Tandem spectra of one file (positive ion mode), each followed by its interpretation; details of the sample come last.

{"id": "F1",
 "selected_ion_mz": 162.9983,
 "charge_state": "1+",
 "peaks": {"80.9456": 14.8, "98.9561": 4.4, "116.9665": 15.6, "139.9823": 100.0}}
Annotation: Likely inorganic or metal-containing ion. Retention 254 s.

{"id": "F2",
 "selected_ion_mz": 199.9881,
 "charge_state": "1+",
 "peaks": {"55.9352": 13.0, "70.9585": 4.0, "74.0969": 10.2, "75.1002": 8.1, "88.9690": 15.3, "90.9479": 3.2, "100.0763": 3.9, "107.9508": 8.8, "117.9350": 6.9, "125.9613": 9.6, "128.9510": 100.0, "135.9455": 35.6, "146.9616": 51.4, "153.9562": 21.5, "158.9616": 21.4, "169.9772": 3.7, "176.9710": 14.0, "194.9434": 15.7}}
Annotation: Likely inorganic or metal-containing ion. Retention 252 s.

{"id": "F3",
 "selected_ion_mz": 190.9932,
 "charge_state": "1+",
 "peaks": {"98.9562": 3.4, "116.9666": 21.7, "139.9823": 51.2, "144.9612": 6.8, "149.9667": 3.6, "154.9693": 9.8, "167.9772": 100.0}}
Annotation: Likely inorganic or metal-containing ion. Retention 243 s.

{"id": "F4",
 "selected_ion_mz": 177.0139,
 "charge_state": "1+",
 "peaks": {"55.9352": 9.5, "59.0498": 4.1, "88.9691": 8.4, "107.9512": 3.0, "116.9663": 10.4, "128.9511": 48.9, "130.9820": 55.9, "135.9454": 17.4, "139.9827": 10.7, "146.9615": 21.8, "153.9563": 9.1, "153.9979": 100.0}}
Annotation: Likely inorganic or metal-containing ion. Retention 238 s.

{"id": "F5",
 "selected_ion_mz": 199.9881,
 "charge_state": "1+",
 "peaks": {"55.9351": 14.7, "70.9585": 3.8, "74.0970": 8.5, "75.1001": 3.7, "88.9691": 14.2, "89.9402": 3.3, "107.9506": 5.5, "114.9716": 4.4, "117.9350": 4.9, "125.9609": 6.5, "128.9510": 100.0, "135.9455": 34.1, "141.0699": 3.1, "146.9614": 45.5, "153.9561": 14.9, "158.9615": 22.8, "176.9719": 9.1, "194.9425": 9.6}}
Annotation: Likely inorganic or metal-containing ion. Retention 240 s.

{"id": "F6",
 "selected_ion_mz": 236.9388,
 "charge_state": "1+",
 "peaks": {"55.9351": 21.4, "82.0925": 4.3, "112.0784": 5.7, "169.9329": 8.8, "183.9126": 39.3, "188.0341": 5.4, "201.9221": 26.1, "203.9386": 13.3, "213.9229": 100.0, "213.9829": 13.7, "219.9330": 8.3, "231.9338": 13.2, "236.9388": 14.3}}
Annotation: Likely inorganic or metal-containing ion. Retention 239 s.

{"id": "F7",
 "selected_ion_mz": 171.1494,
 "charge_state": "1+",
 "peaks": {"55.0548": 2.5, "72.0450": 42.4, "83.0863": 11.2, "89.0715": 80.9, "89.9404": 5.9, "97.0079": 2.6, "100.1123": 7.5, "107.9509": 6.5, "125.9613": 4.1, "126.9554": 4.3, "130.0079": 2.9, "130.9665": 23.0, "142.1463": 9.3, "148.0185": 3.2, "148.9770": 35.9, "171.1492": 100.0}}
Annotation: Peaks explained: 100.1123 C6H14N+, 89.0715 C3H9N2O+, 83.0863 C6H11+, 72.0450 C3H6NO+. Tentatively 3-Cyclohexyl-1,1-dimethylurea, CN(C)C(=O)NC1CCCCC1 (C9H18N2O, [M+H]+). Retention 238 s.
Candidates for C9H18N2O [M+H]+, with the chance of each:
- 3-Cyclohexyl-1,1-dimethylurea, CN(C)C(=O)NC1CCCCC1 (59%)
- something else (41%)

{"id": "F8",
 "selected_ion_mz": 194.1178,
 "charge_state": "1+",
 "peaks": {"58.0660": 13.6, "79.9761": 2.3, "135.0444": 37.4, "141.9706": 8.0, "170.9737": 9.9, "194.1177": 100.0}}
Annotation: C11H16NO2+; most likely C11H15NO2 as [M+H]+. No structure assigned. A better scan would help confirm this. Retention 241 s.

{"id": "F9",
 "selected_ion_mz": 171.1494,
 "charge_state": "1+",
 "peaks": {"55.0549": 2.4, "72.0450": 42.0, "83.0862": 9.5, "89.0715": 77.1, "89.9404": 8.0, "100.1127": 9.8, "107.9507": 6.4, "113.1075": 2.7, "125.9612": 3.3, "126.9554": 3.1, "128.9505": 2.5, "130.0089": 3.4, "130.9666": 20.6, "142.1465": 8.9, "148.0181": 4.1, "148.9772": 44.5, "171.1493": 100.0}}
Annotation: Main product ions: 100.1127 C6H14N+, 89.0715 C3H9N2O+, 83.0862 C6H11+, 72.0450 C3H6NO+. Tentatively 3-Cyclohexyl-1,1-dimethylurea, CN(C)C(=O)NC1CCCCC1 (C9H18N2O, [M+H]+). Retention 243 s.
Candidates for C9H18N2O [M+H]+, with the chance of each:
- 3-Cyclohexyl-1,1-dimethylurea, CN(C)C(=O)NC1CCCCC1 (59%)
- something else (41%)

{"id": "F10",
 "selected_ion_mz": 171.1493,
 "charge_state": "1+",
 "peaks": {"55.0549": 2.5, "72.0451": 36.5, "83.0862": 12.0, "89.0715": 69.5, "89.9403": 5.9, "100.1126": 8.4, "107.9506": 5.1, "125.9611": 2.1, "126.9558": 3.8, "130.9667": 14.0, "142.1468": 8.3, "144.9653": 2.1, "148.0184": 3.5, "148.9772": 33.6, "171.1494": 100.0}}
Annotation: Assigned ions: 89.0715 C3H9N2O+, 83.0862 C6H11+, 72.0451 C3H6NO+. Tentatively 3-Cyclohexyl-1,1-dimethylurea, CN(C)C(=O)NC1CCCCC1 (C9H18N2O, [M+H]+). Retention 249 s.
Candidates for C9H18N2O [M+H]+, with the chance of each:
- 3-Cyclohexyl-1,1-dimethylurea, CN(C)C(=O)NC1CCCCC1 (58%)
- something else (42%)

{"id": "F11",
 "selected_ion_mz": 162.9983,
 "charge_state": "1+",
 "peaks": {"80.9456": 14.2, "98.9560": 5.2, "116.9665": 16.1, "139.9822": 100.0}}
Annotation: Likely inorganic or metal-containing ion. Retention 242 s.

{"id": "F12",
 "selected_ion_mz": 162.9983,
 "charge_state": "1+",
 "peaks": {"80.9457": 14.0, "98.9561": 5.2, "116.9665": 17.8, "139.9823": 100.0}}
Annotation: Likely inorganic or metal-containing ion. Retention 237 s.

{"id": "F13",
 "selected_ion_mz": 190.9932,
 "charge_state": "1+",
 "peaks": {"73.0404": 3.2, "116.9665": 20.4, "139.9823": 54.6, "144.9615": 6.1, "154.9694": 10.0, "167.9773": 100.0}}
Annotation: Likely inorganic or metal-containing ion. Retention 238 s.

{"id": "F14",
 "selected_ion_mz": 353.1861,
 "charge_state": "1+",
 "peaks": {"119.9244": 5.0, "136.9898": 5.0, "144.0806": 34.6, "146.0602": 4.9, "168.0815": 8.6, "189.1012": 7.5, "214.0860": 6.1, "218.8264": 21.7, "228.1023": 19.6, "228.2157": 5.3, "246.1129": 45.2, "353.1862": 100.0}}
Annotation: C21H25N2O3+; most likely C21H24N2O3 as [M+H]+. No structure assigned. Retention 239 s.
Candidates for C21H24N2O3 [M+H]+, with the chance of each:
- CCC12CC(C(=O)OC)C3=Nc4ccccc4C34CCN(CC3OC31)C42 (9%)
- COC(=O)C12COC(C)C3=CCCN(CCc4c1[nH]c1ccccc41)C32 (8%)
- CCC12CN3CCc4c([nH]c5ccccc45)C(C(=O)OC)(C1)C3C1OC12 (4%)
- something else (79%)

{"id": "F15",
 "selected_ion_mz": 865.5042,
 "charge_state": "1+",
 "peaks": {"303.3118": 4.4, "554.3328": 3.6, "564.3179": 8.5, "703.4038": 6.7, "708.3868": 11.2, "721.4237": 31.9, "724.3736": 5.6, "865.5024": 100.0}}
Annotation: [M+Na]+ of C43H74N2O14: Spiramycin, COC1C(O)CC(=O)OC(C)CC=CC=CC(OC2CCC(N(C)C)C(C)O2)C(C)CC(CC=O)C1OC1OC(C)C(OC2CC(C)(O)C(O)C(C)O2)C(N(C)C)C1O, or an isomer much like it. A better scan would help confirm this. Retention 247 s.
Candidates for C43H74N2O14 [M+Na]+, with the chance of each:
- Spiramycin, COC1C(O)CC(=O)OC(C)CC=CC=CC(OC2CCC(N(C)C)C(C)O2)C(C)CC(CC=O)C1OC1OC(C)C(OC2CC(C)(O)C(O)C(C)O2)C(N(C)C)C1O (38%)
- something else (62%)

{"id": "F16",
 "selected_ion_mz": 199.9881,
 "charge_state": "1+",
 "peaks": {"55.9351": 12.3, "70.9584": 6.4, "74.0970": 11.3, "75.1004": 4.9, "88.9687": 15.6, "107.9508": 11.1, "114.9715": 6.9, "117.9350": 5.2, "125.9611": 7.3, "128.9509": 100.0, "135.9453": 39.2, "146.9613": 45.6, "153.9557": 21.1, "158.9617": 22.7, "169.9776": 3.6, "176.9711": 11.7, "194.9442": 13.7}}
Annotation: Likely inorganic or metal-containing ion. Retention 246 s.

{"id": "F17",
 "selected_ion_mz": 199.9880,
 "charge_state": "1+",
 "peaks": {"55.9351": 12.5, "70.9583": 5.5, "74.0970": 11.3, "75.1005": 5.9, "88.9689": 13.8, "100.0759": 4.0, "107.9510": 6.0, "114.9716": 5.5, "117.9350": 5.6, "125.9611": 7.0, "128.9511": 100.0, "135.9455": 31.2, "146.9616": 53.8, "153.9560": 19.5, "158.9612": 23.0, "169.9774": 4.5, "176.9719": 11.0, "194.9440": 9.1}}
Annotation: Likely inorganic or metal-containing ion. Retention 234 s.

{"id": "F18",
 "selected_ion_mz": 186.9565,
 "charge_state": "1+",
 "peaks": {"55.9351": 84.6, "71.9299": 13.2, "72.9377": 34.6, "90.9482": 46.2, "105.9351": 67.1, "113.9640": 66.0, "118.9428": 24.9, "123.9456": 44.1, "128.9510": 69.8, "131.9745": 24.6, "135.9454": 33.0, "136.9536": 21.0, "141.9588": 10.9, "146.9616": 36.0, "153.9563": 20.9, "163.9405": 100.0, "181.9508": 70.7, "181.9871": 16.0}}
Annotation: Likely inorganic or metal-containing ion. Retention 245 s.

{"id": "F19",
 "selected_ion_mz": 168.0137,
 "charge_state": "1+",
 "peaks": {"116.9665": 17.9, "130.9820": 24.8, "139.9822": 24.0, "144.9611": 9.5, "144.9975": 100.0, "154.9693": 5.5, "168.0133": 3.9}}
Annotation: Likely inorganic or metal-containing ion. Retention 252 s.

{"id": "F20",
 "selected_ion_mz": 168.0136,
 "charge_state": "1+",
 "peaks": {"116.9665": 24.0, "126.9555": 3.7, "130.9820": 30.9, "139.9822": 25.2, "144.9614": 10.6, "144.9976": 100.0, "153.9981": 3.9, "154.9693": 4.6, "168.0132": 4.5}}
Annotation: Likely inorganic or metal-containing ion. Retention 243 s.

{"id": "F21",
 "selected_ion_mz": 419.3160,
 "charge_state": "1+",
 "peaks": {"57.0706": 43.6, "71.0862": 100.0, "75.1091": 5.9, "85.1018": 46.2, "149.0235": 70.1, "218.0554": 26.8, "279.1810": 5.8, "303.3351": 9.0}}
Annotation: Assigned ions: 149.0235 C8H5O3+, 85.1018 C6H13+, 71.0862 C5H11+, 57.0706 C4H9+. C26H43O4+; most likely C26H42O4 as [M+H]+. No structure assigned. Class: Benzene and substituted derivatives. Retention 238 s.
Candidates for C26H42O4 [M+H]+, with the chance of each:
- Diisononyl phthalate, CC(C)CCCCCCOC(=O)c1ccccc1C(=O)OCCCCCCC(C)C (30%)
- Bis(3,5,5-trimethylhexyl) phthalate, CC(CCOC(=O)c1ccccc1C(=O)OCCC(C)CC(C)(C)C)CC(C)(C)C (5%)
- bis(2,4-dimethylheptyl) benzene-1,2-dicarboxylate, CCCC(C)CC(C)COC(=O)c1ccccc1C(=O)OCC(C)CC(C)CCC (3%)
- something else (62%)

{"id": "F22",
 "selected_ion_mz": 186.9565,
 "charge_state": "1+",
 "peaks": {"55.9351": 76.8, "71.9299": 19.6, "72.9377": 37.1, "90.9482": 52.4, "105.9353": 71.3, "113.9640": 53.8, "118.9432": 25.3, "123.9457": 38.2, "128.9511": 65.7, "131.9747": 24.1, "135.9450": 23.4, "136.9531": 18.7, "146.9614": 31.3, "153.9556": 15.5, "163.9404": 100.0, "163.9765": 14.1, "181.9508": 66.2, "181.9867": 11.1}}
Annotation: Likely inorganic or metal-containing ion. Retention 251 s.

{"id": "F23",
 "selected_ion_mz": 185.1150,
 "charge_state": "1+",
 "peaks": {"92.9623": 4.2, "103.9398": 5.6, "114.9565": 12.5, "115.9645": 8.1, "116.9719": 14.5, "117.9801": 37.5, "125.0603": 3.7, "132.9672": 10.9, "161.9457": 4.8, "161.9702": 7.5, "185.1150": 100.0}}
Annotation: Likely inorganic or metal-containing ion. Retention 235 s.

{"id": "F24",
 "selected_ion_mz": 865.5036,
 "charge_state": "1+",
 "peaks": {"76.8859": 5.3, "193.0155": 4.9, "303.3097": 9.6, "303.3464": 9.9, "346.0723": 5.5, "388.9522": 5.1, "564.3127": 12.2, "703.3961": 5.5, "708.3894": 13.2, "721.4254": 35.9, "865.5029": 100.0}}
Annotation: [M+Na]+ of C43H74N2O14: Spiramycin, COC1C(O)CC(=O)OC(C)CC=CC=CC(OC2CCC(N(C)C)C(C)O2)C(C)CC(CC=O)C1OC1OC(C)C(OC2CC(C)(O)C(O)C(C)O2)C(N(C)C)C1O, or an isomer much like it. Class: Organooxygen compounds. A better scan would help confirm this. Retention 235 s.
Candidates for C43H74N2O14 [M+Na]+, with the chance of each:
- Spiramycin, COC1C(O)CC(=O)OC(C)CC=CC=CC(OC2CCC(N(C)C)C(C)O2)C(C)CC(CC=O)C1OC1OC(C)C(OC2CC(C)(O)C(O)C(C)O2)C(N(C)C)C1O (30%)
- COC1C(O)CC(=O)OC(C)CC=CC=CC(OC2CCC(N(C)C)C(O)O2)C(C)CC(CC=O)C1OC1OC(C)C(OC2CC(C)(C)C(O)C(C)O2)C(N(C)C)C1O (3%)
- something else (67%)

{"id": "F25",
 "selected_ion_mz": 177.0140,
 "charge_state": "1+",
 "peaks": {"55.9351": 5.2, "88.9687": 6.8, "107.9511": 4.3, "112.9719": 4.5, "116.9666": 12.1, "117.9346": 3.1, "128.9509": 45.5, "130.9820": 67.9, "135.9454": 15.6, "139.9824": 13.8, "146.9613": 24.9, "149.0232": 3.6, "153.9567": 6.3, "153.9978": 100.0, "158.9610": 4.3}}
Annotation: Likely inorganic or metal-containing ion. Retention 254 s.

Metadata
Acquired on: Q Exactive HF
Preparation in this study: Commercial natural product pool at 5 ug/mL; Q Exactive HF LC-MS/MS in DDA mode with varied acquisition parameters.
Run details: material: commercial natural products pool; dose: 5 ug/mL; method: DDA, NCE 30
Project: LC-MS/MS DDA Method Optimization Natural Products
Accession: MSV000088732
